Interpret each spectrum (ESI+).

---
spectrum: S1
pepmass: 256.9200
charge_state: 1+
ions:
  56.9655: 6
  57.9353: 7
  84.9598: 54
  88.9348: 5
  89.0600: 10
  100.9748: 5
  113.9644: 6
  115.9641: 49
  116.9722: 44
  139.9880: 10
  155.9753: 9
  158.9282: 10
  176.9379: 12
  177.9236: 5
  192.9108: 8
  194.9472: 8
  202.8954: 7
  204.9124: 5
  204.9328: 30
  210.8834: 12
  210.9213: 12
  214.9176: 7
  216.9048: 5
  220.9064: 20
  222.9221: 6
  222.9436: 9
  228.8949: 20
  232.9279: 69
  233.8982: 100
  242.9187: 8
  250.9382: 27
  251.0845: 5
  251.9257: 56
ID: Likely inorganic or metal-containing ion. Observed at 497 s.

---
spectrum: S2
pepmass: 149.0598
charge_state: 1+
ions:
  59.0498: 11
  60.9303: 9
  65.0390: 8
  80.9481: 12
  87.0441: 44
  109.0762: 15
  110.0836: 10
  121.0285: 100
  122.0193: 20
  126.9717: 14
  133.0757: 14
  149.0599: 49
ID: Best ion formula, uncertain: C9H9O2+. A better scan would help confirm this. Observed at 235 s.

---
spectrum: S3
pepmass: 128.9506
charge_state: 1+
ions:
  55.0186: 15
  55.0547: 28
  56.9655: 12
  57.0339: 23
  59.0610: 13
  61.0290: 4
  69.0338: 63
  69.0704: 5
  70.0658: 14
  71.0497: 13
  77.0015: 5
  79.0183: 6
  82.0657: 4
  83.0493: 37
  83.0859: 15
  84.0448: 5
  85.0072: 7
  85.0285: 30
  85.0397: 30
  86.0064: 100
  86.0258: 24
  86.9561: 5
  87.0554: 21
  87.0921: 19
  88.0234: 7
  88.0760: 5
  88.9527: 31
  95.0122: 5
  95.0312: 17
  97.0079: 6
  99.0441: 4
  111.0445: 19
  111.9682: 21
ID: Formula: undetermined. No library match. Observed at 198 s.

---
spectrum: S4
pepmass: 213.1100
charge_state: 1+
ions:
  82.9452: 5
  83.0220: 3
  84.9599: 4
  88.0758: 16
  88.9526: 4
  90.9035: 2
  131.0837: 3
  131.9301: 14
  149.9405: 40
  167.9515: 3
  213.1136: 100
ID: Likely inorganic or metal-containing ion. Observed at 165 s.

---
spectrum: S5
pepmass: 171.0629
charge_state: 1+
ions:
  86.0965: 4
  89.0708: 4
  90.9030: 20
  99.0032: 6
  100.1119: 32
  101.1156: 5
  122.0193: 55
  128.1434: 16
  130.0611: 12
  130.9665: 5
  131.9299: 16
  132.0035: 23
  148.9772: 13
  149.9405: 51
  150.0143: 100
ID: Formula: undetermined. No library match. Observed at 230 s.

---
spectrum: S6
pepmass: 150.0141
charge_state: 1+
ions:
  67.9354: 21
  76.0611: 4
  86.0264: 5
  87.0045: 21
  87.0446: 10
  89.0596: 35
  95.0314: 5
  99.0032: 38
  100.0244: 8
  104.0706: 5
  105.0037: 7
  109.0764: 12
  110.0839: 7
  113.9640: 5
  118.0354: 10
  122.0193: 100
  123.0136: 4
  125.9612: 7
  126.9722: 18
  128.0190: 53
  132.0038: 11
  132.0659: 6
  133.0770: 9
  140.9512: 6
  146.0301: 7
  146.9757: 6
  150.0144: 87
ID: Precursor loses H2O to 132.0038, CO to 122.0193. Formula: undetermined. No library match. Observed at 180 s.

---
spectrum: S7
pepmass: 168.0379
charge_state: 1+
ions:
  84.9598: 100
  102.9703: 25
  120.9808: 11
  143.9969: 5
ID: Likely inorganic or metal-containing ion. Observed at 141 s.

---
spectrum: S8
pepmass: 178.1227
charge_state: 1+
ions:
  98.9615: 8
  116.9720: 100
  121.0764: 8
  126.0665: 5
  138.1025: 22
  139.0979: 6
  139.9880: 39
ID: Best ion formula, uncertain: C11H16NO+. A better scan would help confirm this. Much of the strong signal is not assigned to this ion. Observed at 451 s.

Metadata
Acquired on: Q Exactive
Run type: blank
Method: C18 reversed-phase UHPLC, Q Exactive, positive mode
Project: EMP 500 Metabolomics
